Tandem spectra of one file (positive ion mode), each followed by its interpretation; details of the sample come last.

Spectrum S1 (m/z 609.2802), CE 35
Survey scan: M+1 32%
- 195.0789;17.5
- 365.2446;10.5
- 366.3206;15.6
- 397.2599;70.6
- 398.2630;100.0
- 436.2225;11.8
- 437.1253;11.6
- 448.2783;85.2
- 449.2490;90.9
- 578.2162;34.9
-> Best ion formula, uncertain: C33H41N2O9+. This scan alone may not settle the call. tR 1850 s.

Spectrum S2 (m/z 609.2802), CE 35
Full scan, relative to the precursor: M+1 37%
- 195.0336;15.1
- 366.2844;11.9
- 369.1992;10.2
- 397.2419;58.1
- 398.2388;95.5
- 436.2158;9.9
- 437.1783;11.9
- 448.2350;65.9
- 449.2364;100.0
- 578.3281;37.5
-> Best ion formula, uncertain: C33H41N2O9+. This scan alone may not settle the call. tR 1863 s.

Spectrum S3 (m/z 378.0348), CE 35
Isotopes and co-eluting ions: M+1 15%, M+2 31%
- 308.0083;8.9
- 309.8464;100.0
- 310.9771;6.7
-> Likely inorganic or metal-containing ion. This scan alone may not settle the call. Confidence 0.78. tR 1864 s.

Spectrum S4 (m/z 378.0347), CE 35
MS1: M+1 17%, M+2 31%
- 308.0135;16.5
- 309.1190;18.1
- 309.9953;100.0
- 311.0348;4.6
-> Likely inorganic or metal-containing ion. This scan alone may not settle the call. Confidence 0.78. tR 1838 s.

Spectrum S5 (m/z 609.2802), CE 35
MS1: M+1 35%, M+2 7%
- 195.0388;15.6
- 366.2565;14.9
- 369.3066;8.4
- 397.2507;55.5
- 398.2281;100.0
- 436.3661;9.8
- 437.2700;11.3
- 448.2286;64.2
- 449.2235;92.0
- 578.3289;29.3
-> Tentatively Reserpine, COC(=O)C1C2CC3c4[nH]c5cc(OC)ccc5c4CCN3CC2CC(OC(=O)c2cc(OC)c(OC)c(OC)c2)C1OC (C33H40N2O9, [M+H]+). This scan alone may not settle the call. Confidence 0.52. tR 1844 s.
Ranked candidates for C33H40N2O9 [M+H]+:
Reserpine, COC(=O)C1C2CC3c4[nH]c5cc(OC)ccc5c4CCN3CC2CC(OC(=O)c2cc(OC)c(OC)c(OC)c2)C1OC: 0.52
Methoserpidine, COC(=O)C1C2CC3c4[nH]c5ccc(OC)cc5c4CCN3CC2CC(OC(=O)c2cc(OC)c(OC)c(OC)c2)C1OC: 0.07
other: 0.41
Peak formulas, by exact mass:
195.0388 C8H7N2O4+
437.2700 C28H37O4+
449.2235 C30H29N2O2+

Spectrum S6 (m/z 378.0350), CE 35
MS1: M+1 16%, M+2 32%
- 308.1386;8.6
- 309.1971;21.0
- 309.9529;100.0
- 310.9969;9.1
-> Likely inorganic or metal-containing ion. This scan alone may not settle the call. Confidence 0.78. tR 1866 s.

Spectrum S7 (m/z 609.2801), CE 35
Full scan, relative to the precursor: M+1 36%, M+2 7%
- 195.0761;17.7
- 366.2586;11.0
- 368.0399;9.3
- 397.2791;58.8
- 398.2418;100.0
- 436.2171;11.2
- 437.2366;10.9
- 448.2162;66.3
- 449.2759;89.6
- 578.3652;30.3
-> Tentatively Reserpine, COC(=O)C1C2CC3c4[nH]c5cc(OC)ccc5c4CCN3CC2CC(OC(=O)c2cc(OC)c(OC)c(OC)c2)C1OC (C33H40N2O9, [M+H]+). This scan alone may not settle the call. Confidence 0.52. tR 1842 s.
Ranked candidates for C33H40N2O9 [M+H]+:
Reserpine, COC(=O)C1C2CC3c4[nH]c5cc(OC)ccc5c4CCN3CC2CC(OC(=O)c2cc(OC)c(OC)c(OC)c2)C1OC: 0.52
Methoserpidine, COC(=O)C1C2CC3c4[nH]c5ccc(OC)cc5c4CCN3CC2CC(OC(=O)c2cc(OC)c(OC)c(OC)c2)C1OC: 0.07
other: 0.41
Peak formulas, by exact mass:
195.0761 C9H11N2O3+
368.0399 C18H10NO8+

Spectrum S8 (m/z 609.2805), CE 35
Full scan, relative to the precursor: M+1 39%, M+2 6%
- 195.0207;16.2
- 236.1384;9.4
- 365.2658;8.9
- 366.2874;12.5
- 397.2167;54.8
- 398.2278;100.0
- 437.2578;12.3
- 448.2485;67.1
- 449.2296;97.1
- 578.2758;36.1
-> Best ion formula, uncertain: C33H41N2O9+. This scan alone may not settle the call. Confidence 0.75. tR 1867 s.
Peak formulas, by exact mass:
437.2578 C30H33N2O+
448.2485 C28H34NO4+

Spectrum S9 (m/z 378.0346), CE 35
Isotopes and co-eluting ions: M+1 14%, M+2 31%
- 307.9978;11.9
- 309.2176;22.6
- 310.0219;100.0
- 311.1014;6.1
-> Likely inorganic or metal-containing ion. This scan alone may not settle the call. Confidence 0.78. tR 1859 s.

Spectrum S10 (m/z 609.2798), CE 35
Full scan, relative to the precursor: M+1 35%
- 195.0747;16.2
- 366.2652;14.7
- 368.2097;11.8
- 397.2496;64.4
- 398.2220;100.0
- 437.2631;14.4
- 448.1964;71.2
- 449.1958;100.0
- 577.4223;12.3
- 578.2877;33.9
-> Tentatively Reserpine, COC(=O)C1C2CC3c4[nH]c5cc(OC)ccc5c4CCN3CC2CC(OC(=O)c2cc(OC)c(OC)c(OC)c2)C1OC (C33H40N2O9, [M+H]+). This scan alone may not settle the call. Confidence 0.52. tR 1838 s.
Ranked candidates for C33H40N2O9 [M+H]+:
Reserpine, COC(=O)C1C2CC3c4[nH]c5cc(OC)ccc5c4CCN3CC2CC(OC(=O)c2cc(OC)c(OC)c(OC)c2)C1OC: 0.52
Methoserpidine, COC(=O)C1C2CC3c4[nH]c5ccc(OC)cc5c4CCN3CC2CC(OC(=O)c2cc(OC)c(OC)c(OC)c2)C1OC: 0.07
other: 0.41
Peak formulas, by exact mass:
195.0747 C9H11N2O3+
448.1964 C23H30NO8+

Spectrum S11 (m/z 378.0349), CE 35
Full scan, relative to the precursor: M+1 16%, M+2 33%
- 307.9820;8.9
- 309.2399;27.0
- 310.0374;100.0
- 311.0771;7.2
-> Likely inorganic or metal-containing ion. This scan alone may not settle the call. Confidence 0.78. tR 1861 s.

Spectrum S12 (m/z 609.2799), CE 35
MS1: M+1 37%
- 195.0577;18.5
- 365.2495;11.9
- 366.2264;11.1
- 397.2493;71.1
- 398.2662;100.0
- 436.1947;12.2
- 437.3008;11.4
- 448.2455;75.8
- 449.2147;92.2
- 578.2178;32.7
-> Best ion formula, uncertain: C33H41N2O9+. This scan alone may not settle the call. Confidence 0.81. tR 1856 s.
Peak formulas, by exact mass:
365.2495 C25H33O2+
366.2264 C20H32NO5+
436.1947 C22H30NO8+

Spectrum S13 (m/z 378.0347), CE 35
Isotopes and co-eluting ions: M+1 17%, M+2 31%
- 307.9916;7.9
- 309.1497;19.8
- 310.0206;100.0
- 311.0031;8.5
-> Likely inorganic or metal-containing ion. This scan alone may not settle the call. Confidence 0.78. tR 1840 s.

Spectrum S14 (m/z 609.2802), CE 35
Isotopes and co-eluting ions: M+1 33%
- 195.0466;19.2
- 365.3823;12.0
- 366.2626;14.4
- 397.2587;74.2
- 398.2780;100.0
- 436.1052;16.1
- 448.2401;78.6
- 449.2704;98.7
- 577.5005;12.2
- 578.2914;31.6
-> Best ion formula, uncertain: C33H41N2O9+. This scan alone may not settle the call. tR 1848 s.

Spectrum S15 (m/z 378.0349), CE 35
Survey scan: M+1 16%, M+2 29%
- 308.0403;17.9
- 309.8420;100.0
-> Likely inorganic or metal-containing ion. Confidence 0.65. tR 1851 s.

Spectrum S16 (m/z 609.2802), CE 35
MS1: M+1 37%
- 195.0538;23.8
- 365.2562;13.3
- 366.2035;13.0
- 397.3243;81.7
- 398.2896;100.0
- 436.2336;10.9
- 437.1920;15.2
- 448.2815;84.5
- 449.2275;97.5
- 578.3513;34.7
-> Best ion formula, uncertain: C33H41N2O9+. This scan alone may not settle the call. Confidence 0.75. tR 1865 s.
Peak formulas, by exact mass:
195.0538 C12H7N2O+
436.2336 C23H34NO7+
448.2815 C29H38NO3+
449.2275 C23H33N2O7+

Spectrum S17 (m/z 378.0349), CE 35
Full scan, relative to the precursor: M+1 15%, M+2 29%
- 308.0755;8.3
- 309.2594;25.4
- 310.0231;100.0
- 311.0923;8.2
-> Likely inorganic or metal-containing ion. This scan alone may not settle the call. Confidence 0.78. tR 1868 s.

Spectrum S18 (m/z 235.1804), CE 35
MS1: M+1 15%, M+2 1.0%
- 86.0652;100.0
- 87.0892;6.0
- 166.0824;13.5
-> Best ion formula, uncertain: C14H23N2O+. Some main peaks are unassigned, so the spectrum may be mixed. tR 1851 s.

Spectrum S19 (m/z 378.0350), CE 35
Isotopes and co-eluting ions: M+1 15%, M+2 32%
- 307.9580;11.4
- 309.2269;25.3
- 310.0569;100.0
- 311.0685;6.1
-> Likely inorganic or metal-containing ion. This scan alone may not settle the call. Confidence 0.78. tR 1857 s.

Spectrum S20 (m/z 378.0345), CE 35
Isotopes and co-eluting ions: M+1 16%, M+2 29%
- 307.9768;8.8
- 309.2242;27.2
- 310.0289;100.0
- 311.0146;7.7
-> Likely inorganic or metal-containing ion. This scan alone may not settle the call. Confidence 0.78. tR 1853 s.

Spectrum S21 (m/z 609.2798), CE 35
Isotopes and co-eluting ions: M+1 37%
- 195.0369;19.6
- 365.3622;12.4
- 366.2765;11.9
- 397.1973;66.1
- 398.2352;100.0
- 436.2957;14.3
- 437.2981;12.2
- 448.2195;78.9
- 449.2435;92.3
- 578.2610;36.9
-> Tentatively Reserpine, COC(=O)C1C2CC3c4[nH]c5cc(OC)ccc5c4CCN3CC2CC(OC(=O)c2cc(OC)c(OC)c(OC)c2)C1OC (C33H40N2O9, [M+H]+). This scan alone may not settle the call. Confidence 0.53. tR 1860 s.
Ranked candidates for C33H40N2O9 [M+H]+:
Reserpine, COC(=O)C1C2CC3c4[nH]c5cc(OC)ccc5c4CCN3CC2CC(OC(=O)c2cc(OC)c(OC)c(OC)c2)C1OC: 0.53
Methoserpidine, COC(=O)C1C2CC3c4[nH]c5ccc(OC)cc5c4CCN3CC2CC(OC(=O)c2cc(OC)c(OC)c(OC)c2)C1OC: 0.15
other: 0.32

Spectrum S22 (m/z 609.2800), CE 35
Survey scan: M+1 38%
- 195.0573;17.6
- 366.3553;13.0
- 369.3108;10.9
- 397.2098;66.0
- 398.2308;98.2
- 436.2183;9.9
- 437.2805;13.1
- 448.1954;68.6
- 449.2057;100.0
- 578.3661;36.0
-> Tentatively Reserpine, COC(=O)C1C2CC3c4[nH]c5cc(OC)ccc5c4CCN3CC2CC(OC(=O)c2cc(OC)c(OC)c(OC)c2)C1OC (C33H40N2O9, [M+H]+). This scan alone may not settle the call. Confidence 0.52. tR 1840 s.
Ranked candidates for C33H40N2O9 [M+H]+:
Reserpine, COC(=O)C1C2CC3c4[nH]c5cc(OC)ccc5c4CCN3CC2CC(OC(=O)c2cc(OC)c(OC)c(OC)c2)C1OC: 0.52
Methoserpidine, COC(=O)C1C2CC3c4[nH]c5ccc(OC)cc5c4CCN3CC2CC(OC(=O)c2cc(OC)c(OC)c(OC)c2)C1OC: 0.07
other: 0.41
Peak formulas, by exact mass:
398.2308 C24H32NO4+
448.1954 C23H30NO8+
449.2057 C26H29N2O5+

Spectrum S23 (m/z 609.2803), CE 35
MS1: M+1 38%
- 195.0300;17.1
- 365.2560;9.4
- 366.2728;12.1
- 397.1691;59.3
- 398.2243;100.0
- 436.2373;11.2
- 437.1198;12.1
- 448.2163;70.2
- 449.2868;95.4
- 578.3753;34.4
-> Tentatively Reserpine, COC(=O)C1C2CC3c4[nH]c5cc(OC)ccc5c4CCN3CC2CC(OC(=O)c2cc(OC)c(OC)c(OC)c2)C1OC (C33H40N2O9, [M+H]+). This scan alone may not settle the call. Confidence 0.52. tR 1846 s.
Ranked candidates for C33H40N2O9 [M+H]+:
Reserpine, COC(=O)C1C2CC3c4[nH]c5cc(OC)ccc5c4CCN3CC2CC(OC(=O)c2cc(OC)c(OC)c(OC)c2)C1OC: 0.52
Methoserpidine, COC(=O)C1C2CC3c4[nH]c5ccc(OC)cc5c4CCN3CC2CC(OC(=O)c2cc(OC)c(OC)c(OC)c2)C1OC: 0.07
other: 0.41
Peak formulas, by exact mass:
195.0300 C9H7O5+
437.1198 C24H21O8+

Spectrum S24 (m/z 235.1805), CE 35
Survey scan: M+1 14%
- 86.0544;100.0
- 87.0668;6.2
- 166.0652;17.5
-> Best ion formula, uncertain: C14H23N2O+. Some main peaks are unassigned, so the spectrum may be mixed. tR 1867 s.

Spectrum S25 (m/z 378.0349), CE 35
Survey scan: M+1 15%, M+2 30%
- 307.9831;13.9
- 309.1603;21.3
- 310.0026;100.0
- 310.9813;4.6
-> Likely inorganic or metal-containing ion. This scan alone may not settle the call. Confidence 0.78. tR 1847 s.

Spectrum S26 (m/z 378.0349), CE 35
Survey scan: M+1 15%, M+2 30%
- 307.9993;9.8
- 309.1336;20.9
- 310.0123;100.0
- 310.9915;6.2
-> Likely inorganic or metal-containing ion. This scan alone may not settle the call. Confidence 0.78. tR 1845 s.

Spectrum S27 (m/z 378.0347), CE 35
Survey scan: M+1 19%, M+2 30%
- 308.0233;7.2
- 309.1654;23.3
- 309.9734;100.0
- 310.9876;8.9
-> Likely inorganic or metal-containing ion. Confidence 0.80. tR 1855 s.

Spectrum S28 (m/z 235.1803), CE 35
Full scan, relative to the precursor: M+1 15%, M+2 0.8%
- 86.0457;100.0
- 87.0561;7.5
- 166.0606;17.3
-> Best ion formula, uncertain: C14H23N2O+. Some main peaks are unassigned, so the spectrum may be mixed. tR 1844 s.

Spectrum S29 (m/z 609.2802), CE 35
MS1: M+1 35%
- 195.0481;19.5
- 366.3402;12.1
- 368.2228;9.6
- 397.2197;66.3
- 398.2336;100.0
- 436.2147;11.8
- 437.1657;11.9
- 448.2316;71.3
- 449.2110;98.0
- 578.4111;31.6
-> Tentatively Reserpine, COC(=O)C1C2CC3c4[nH]c5cc(OC)ccc5c4CCN3CC2CC(OC(=O)c2cc(OC)c(OC)c(OC)c2)C1OC (C33H40N2O9, [M+H]+). Confidence 0.56. tR 1852 s.
Ranked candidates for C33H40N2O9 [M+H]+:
Reserpine, COC(=O)C1C2CC3c4[nH]c5cc(OC)ccc5c4CCN3CC2CC(OC(=O)c2cc(OC)c(OC)c(OC)c2)C1OC: 0.56
other: 0.44
Peak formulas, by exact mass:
195.0481 C6H11O7+
368.2228 C23H30NO3+
398.2336 C24H32NO4+
436.2147 C26H30NO5+
448.2316 C24H34NO7+

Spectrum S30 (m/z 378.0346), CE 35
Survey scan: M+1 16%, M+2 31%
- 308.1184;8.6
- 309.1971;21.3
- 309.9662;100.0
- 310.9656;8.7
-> Likely inorganic or metal-containing ion. This scan alone may not settle the call. Confidence 0.78. tR 1841 s.

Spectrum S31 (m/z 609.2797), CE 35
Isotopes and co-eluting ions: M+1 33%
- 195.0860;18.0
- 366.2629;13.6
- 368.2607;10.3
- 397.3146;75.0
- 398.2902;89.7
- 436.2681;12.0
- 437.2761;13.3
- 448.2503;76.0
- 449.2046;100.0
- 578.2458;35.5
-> Best ion formula, uncertain: C33H41N2O9+. This scan alone may not settle the call. tR 1854 s.

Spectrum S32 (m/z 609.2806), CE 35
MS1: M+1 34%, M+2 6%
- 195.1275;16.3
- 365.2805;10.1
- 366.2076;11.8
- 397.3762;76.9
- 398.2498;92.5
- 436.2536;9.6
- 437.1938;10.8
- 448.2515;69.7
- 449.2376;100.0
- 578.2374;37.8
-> Tentatively Reserpine, COC(=O)C1C2CC3c4[nH]c5cc(OC)ccc5c4CCN3CC2CC(OC(=O)c2cc(OC)c(OC)c(OC)c2)C1OC (C33H40N2O9, [M+H]+). This scan alone may not settle the call. Confidence 0.53. tR 1858 s.
Ranked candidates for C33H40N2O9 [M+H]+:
Reserpine, COC(=O)C1C2CC3c4[nH]c5cc(OC)ccc5c4CCN3CC2CC(OC(=O)c2cc(OC)c(OC)c(OC)c2)C1OC: 0.53
Methoserpidine, COC(=O)C1C2CC3c4[nH]c5ccc(OC)cc5c4CCN3CC2CC(OC(=O)c2cc(OC)c(OC)c(OC)c2)C1OC: 0.15
other: 0.32
Peak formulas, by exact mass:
366.2076 C23H28NO3+
578.2374 C32H36NO9+ loss of CH5N

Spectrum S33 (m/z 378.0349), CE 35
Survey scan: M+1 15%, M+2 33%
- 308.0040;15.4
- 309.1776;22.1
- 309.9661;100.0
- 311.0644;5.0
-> Likely inorganic or metal-containing ion. Confidence 0.80. tR 1849 s.

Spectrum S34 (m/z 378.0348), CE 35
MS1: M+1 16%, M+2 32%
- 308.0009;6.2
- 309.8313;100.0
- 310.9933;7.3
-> Likely inorganic or metal-containing ion. This scan alone may not settle the call. Confidence 0.78. tR 1843 s.

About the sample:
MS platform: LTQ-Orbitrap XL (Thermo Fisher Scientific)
Sample: blank or medium control
Dataset: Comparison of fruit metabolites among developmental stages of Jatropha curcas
